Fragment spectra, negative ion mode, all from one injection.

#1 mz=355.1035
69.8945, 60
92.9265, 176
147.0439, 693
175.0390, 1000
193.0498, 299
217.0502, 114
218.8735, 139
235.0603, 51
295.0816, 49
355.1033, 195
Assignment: [M+HCOO]- of C15H18O7; probably 1-O-trans-cinnamoyl-beta-D-glucopyranose, O=C(C=Cc1ccccc1)OC1OC(CO)C(O)C(O)C1O or a near isomer. Likely class: Cinnamic acids and derivatives. A better scan would help confirm this. Retention 52 s. Energy setting: 21.5.
Candidates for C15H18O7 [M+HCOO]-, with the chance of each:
1-O-trans-cinnamoyl-beta-D-glucopyranose, O=C(C=Cc1ccccc1)OC1OC(CO)C(O)C(O)C1O: 0.40
O=C(C=Cc1ccccc1)OCC(=O)C(O)C(O)C(O)CO: 0.03
other: 0.57
Annotated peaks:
175.0390 C10H7O3-
193.0498 C10H9O4-
217.0502 C12H9O4-
235.0603 C12H11O5-
295.0816 C14H15O7- (loss of C2H4O2)
355.1033 C16H19O9- precursor

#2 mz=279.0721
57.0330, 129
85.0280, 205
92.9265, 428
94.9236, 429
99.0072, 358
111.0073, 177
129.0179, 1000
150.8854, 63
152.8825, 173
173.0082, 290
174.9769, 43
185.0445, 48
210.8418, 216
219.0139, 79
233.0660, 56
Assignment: Ion formula probably C10H15O9-. Some main peaks are unassigned, so the spectrum may be mixed. Retention 52 s. Energy setting: 21.5.

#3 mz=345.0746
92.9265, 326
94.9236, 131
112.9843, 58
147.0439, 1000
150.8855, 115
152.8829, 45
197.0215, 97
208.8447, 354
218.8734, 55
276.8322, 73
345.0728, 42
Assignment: The ion is C15H18ClO7-. Retention 52 s. Energy setting: 21.5.

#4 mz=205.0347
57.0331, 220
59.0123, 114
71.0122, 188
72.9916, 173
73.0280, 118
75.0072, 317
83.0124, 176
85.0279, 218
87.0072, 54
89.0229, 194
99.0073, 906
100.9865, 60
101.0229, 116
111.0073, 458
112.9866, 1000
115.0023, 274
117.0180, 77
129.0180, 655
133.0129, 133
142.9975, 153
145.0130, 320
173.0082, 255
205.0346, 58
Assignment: Precursor loses CH4O to 173.0082, C2H4O2 to 145.0130, C5H8O4 to 72.9916. No confident formula. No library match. Retention 52 s. Energy setting: 21.5.

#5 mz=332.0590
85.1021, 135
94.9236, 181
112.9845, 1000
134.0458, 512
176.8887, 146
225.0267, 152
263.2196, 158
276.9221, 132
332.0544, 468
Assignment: Reads as inorganic or metal-containing ion. Retention 52 s. Energy setting: 21.5.

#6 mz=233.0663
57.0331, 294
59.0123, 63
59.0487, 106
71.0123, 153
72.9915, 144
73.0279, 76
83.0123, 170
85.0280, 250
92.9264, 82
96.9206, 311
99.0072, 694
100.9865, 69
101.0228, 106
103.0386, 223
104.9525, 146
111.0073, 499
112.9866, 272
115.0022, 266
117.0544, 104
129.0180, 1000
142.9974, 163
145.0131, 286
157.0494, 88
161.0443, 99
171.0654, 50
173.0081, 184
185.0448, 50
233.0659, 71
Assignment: C9H13O7-; most likely C9H14O7 as [M-H]-. No structure assigned. Retention 52 s. Energy setting: 21.5.

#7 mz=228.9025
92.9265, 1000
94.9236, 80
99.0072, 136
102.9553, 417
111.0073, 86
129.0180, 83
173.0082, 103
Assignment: Reads as inorganic or metal-containing ion. Retention 53 s. Energy setting: 21.5.

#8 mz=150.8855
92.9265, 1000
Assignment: Reads as inorganic or metal-containing ion. Retention 53 s. Energy setting: 21.5.

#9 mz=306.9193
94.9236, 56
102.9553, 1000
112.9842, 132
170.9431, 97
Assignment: Reads as inorganic or metal-containing ion. Retention 53 s. Energy setting: 21.5.

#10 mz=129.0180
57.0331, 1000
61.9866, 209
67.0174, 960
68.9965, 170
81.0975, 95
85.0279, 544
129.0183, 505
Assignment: Precursor loses CO2 to 85.0279. No confident formula. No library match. The spectrum may be mixed. Retention 53 s. Energy setting: 21.5.

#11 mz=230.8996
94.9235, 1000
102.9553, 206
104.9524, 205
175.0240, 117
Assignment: Reads as inorganic or metal-containing ion. Retention 54 s. Energy setting: 21.5.

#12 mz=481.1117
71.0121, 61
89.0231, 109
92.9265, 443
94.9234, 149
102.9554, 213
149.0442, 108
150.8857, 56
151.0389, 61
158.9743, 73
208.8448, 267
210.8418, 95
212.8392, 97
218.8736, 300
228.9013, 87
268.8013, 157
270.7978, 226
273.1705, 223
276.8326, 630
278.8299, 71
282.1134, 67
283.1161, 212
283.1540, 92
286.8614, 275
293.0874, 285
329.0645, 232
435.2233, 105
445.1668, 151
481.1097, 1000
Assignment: The ion is C19H26ClO12-. Some main peaks are unassigned, so the spectrum may be mixed. Retention 54 s. Energy setting: 21.5.

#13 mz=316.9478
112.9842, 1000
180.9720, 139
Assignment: Likely salt cluster ion: C5HO6F6Na2-. Retention 54 s. Energy setting: 21.5.

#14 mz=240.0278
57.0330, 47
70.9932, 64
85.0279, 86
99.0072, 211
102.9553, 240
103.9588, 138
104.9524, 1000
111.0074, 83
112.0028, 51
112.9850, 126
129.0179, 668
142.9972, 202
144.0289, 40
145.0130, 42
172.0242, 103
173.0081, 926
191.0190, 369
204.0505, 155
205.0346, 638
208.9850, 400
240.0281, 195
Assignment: Precursor loses CH5N to 208.9850, HCl to 204.0505. No confident formula. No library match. Retention 54 s. Energy setting: 21.5.

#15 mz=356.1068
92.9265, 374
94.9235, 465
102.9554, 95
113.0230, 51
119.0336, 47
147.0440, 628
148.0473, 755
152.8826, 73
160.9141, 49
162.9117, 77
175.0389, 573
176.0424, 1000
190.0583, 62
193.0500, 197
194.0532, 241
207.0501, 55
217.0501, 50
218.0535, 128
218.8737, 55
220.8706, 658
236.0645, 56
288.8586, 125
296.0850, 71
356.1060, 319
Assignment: The ion is C16H19O9-. The selected precursor is its M+1 isotope peak. Retention 54 s. Energy setting: 21.5.

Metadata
Source: Solanum lycopersicum
Mass spectrometer: Thermo Q Exactive Plus Orbitrap
Extract: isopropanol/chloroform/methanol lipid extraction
Material: roots
Method: C30 reversed phase, negative mode
Treatment: hypoxia (48 h waterlogging)
Strain: Moneymaker
Sample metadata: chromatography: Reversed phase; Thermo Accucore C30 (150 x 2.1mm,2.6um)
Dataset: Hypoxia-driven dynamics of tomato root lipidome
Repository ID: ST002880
